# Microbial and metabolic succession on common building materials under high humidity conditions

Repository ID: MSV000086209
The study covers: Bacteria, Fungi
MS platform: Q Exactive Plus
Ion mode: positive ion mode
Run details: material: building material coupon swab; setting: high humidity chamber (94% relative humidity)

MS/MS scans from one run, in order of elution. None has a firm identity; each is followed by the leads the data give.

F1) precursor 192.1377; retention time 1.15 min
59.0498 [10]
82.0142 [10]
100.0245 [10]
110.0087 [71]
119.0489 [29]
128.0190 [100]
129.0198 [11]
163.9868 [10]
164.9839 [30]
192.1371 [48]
Ion formula probably C12H18NO+. A better scan would help confirm this. Some main peaks are unassigned, so the spectrum may be mixed.

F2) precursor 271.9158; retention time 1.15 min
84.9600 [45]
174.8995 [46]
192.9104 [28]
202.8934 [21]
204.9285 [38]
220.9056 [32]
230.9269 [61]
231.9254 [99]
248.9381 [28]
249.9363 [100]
Likely inorganic or metal-containing ion.

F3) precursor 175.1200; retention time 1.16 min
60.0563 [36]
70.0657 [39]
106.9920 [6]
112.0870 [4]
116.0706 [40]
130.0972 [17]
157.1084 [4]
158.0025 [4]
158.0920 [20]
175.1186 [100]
Low-mass fragments fit 158.0920 C6H12N3O2+, 157.1084 C6H13N4O+, 130.0972 C5H12N3O+, 116.0706 C5H10NO2+, 112.0870 C5H10N3+, 70.0657 C4H8N+.

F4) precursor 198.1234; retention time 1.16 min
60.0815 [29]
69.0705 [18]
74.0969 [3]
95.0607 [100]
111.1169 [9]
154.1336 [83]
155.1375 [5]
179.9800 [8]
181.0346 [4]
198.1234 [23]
[M+H]+ of C9H15N3O2, probably Hercynine, C[N+](C)(C)C(Cc1cnc[nH]1)C(=O)[O-].
Ranked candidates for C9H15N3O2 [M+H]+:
Hercynine, C[N+](C)(C)C(Cc1cnc[nH]1)C(=O)[O-] 0.75
something else 0.25
Peaks:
60.0815: C3H10N+ protonated trimethylamine
69.0705: C5H9+ (C4H7N3O2 lost)
95.0607: C5H7N2+ (C4H9NO2 lost)
111.1169: C8H15+ (CHN3O2 lost)
154.1336: C8H16N3+ (CO2 lost)
198.1234: C9H16N3O2+ (precursor)

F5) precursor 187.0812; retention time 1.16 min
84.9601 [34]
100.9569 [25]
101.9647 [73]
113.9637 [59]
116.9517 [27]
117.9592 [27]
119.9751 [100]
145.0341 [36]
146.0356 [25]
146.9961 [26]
Mass differences fit C3H6 to 145.0341.

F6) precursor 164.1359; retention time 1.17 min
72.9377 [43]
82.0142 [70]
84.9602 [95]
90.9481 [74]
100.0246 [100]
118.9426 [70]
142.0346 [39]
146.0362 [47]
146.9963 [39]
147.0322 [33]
No annotation.

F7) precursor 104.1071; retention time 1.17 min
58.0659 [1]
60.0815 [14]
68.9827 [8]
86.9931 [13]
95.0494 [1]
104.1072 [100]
Best structure, with high confidence: Choline, C[N+](C)(C)CCO (C5H14NO, [M]+).

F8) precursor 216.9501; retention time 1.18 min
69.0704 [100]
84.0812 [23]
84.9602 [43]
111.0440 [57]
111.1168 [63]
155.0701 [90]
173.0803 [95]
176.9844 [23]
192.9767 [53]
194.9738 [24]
Likely inorganic or metal-containing ion. A better scan would help confirm this.

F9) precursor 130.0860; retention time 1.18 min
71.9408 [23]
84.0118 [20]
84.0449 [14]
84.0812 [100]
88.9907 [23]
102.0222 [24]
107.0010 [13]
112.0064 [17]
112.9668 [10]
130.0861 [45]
The ion is C6H12NO2+. A better scan would help confirm this.

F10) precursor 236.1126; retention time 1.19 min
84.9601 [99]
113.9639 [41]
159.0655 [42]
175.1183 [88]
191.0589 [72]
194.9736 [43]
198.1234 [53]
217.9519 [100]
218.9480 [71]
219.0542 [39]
Ion formula probably C9H18NO6+. A better scan would help confirm this. Some main peaks are unassigned, so the spectrum may be mixed.

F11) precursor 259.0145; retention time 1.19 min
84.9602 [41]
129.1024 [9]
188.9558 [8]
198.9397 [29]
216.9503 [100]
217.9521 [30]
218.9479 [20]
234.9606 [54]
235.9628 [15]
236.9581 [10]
Likely inorganic or metal-containing ion.

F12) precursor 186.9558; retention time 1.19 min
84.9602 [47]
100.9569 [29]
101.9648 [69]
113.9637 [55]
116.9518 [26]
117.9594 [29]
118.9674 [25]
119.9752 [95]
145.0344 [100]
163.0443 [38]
Likely inorganic or metal-containing ion. A better scan would help confirm this.

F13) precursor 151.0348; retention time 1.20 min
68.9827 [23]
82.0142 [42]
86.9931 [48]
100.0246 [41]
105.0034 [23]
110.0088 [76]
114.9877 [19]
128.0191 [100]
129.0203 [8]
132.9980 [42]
Probably not a sample metabolite as such: magnesium adduct ion, MgC5H7N2O2+. A better scan would help confirm this.

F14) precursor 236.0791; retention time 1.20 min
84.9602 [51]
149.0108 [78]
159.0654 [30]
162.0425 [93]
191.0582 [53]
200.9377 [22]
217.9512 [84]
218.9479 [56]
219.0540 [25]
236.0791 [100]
Mass differences fit NH3 to 219.0540, CH3NO to 191.0582.

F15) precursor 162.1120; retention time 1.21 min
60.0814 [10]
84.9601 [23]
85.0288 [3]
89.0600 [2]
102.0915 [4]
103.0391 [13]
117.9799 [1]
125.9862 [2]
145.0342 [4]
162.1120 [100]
The ion is C7H16NO3+. Likely class: Organonitrogen compounds.
Peaks:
60.0814: C3H10N+ (C4H6O3 lost)
85.0288: C4H5O2+ (C3H11NO lost)
89.0600: C4H9O2+ (C3H7NO lost)
102.0915: C5H12NO+ (C2H4O2 lost)
103.0391: C4H7O3+ (C3H9N lost)
162.1120: C7H16NO3+ (precursor)

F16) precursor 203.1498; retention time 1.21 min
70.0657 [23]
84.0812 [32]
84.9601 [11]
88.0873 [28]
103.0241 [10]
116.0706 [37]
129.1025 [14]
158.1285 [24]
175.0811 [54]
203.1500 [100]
C8H19N4O2+; most likely C8H18N4O2 as [M+H]+. No structure assigned. Likely class: Carboxylic acids and derivatives.
Ranked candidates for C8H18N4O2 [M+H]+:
Symmetric dimethylarginine, CN=C(NC)NCCCC(N)C(=O)O 0.15
something else 0.85
Peaks:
70.0657: C4H8N+ (C4H11N3O2 lost)
84.0812: C5H10N+ (C3H9N3O2 lost)
88.0873: C3H10N3+ (C5H9NO2 lost)
116.0706: C5H10NO2+ (C3H9N3 lost)
129.1025: C6H13N2O+ (C2H6N2O lost)
158.1285: C7H16N3O+ (CH3NO lost)
203.1500: C8H19N4O2+ (precursor)

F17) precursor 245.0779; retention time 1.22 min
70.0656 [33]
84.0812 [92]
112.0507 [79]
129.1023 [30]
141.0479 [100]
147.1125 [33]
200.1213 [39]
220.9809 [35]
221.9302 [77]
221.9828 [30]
Low-mass fragments fit 147.1125 C6H15N2O2+, 129.1023 C6H13N2O+, 84.0812 C5H10N+, 70.0656 C4H8N+.

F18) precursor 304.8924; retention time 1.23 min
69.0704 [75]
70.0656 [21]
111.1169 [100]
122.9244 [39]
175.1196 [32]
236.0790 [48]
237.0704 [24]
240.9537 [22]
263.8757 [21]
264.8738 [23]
Likely inorganic or metal-containing ion. A better scan would help confirm this.

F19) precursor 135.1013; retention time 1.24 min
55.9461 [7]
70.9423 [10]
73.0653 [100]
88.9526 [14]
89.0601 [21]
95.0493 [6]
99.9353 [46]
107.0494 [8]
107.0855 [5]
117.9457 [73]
[M+H]+ of C6H14O3, probably 2-(2-Ethoxyethoxy)ethanol, CCOCCOCCO.

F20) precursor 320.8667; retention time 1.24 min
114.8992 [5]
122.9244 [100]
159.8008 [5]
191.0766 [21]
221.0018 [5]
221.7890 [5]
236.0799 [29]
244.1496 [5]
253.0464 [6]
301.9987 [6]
Likely inorganic or metal-containing ion. A better scan would help confirm this.

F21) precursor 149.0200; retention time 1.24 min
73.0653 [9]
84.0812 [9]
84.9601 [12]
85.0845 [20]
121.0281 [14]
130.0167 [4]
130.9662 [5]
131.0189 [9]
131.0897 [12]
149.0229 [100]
Unknown.

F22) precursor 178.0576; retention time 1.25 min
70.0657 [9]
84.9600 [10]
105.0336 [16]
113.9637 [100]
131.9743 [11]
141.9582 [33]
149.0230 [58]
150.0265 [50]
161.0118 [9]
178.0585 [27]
Ion formula probably C10H9O3+. What was isolated is the M+1 isotope of that ion.

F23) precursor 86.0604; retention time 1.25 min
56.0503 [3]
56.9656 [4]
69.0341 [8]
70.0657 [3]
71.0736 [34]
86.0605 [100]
Mass differences fit NH3 to 69.0341. Low-mass fragments fit 70.0657 C4H8N+, 69.0341 C4H5O+, 56.0503 C3H6N+.

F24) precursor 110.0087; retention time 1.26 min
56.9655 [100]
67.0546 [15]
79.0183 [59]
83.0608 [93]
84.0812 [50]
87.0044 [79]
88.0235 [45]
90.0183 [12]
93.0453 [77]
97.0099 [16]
Not annotated.

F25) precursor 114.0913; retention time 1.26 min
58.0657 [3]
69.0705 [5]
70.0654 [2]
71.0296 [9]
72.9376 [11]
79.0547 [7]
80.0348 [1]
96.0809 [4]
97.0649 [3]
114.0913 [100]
The ion is C6H12NO+.
Peaks:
58.0657: C3H8N+ (C3H4O lost)
69.0705: C5H9+ (CH3NO lost)
70.0654: C4H8N+ (C2H4O lost)
79.0547: C6H7+ (H2O + NH3 lost)
96.0809: C6H10N+ (H2O lost)
97.0649: C6H9O+ (NH3 lost)
114.0913: C6H12NO+ (precursor)

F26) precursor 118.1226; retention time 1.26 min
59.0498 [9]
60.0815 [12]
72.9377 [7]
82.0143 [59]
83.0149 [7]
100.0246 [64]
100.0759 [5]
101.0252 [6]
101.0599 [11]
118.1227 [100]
The ion is C6H16NO+. Some main peaks are unassigned, so the spectrum may be mixed.

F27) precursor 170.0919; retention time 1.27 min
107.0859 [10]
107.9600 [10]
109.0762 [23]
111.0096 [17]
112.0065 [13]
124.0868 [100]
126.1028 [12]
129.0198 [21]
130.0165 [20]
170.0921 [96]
C7H12N3O2+; most likely C7H11N3O2 as [M+H]+. No structure assigned. A better scan would help confirm this.
Peaks:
109.0762: C6H9N2+ (CH3NO2 lost)
124.0868: C6H10N3+ (CH2O2 lost)
126.1028: C6H12N3+ (CO2 lost)
170.0921: C7H12N3O2+ (precursor)

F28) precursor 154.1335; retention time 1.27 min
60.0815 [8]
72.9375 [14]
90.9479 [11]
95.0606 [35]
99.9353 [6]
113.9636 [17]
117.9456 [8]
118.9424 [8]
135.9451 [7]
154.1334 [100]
Ion formula probably C8H16N3+. A better scan would help confirm this.

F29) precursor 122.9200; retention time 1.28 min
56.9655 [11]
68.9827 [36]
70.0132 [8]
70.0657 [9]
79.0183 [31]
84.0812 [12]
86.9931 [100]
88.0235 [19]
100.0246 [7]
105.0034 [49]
No annotation.

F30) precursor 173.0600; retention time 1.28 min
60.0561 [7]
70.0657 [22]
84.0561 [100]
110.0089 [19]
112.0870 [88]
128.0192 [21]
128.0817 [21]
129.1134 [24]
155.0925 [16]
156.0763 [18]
Low-mass fragments fit 128.0817 C5H10N3O+, 112.0870 C5H10N3+, 70.0657 C4H8N+.

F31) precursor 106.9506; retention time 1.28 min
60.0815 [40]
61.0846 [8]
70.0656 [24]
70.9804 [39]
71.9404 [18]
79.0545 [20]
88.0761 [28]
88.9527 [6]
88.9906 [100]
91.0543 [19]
Unknown.

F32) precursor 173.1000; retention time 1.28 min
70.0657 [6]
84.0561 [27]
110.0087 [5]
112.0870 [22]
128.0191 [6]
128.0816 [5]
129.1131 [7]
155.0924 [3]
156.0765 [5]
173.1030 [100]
C6H13N4O2+; most likely C6H12N4O2 as [M+H]+. No structure assigned.
Ranked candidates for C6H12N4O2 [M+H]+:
Capreomycidin, NC1=NCCC(C(N)C(=O)O)N1 0.12
N=C1NC(CCN)C(C(=O)O)N1 (in silico) 0.03
something else 0.85
Peaks:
70.0657: C4H8N+ (C2H5N3O2 lost)
84.0561: C3H6N3+ (C3H7NO2 lost)
112.0870: C5H10N3+ (CH3NO2 lost)
128.0816: C5H10N3O+ (CH3NO lost)
129.1131: C5H13N4+ (CO2 lost)
155.0924: C6H11N4O+ (H2O lost)
156.0765: C6H10N3O2+ (NH3 lost)
173.1030: C6H13N4O2+ (precursor)

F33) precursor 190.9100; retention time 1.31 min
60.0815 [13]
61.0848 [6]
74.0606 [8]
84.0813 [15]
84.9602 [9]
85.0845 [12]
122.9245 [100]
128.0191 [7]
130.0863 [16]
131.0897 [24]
No annotation.

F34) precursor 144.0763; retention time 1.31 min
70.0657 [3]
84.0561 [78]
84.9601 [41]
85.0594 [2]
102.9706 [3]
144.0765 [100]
Ion formula probably C5H10N3O2+.
Ranked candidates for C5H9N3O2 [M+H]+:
2-[(4R)-2-iminoimidazolidin-4-yl]acetic acid, N=C1NCC(CC(=O)O)N1 0.18
something else 0.82
Peaks:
84.0561: C3H6N3+ (C2H4O2 lost)
144.0765: C5H10N3O2+ (precursor)
